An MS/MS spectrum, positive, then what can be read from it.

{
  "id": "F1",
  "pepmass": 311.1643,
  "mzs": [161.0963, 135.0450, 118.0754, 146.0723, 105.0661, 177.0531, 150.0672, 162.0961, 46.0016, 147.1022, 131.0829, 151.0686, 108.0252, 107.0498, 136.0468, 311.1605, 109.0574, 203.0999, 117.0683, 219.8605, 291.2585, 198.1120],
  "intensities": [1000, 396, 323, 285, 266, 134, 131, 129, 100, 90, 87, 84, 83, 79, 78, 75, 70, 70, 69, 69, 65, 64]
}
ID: Tentatively Avobenzone, COc1ccc(C(=O)CC(=O)c2ccc(C(C)(C)C)cc2)cc1 (C20H22O3, [M+H]+). Eluted at 6.7 min.
Peaks: 311.1605: precursor | 161.0963: C11H13O+ | 150.0672: C9H10O2+• | 147.1022: C7H15O3+ | 146.0723: C10H10O+• | 135.0450: C8H7O2+ | 107.0498: C7H7O+
Ranked candidates for C20H22O3 [M+H]+: Avobenzone, COc1ccc(C(=O)CC(=O)c2ccc(C(C)(C)C)cc2)cc1 (0.58) | COc1ccc(C(O)=CC(=O)c2ccc(C(C)(C)C)cc2)cc1 (0.03) | not listed (0.39)

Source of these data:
Source given for the study: Homo sapiens
MS platform: maXis
Study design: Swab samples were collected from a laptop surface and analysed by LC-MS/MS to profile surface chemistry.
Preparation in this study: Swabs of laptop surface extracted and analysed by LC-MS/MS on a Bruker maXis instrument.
Material: laptop surface swab
Setting: laptop surface
Title: laptop v3
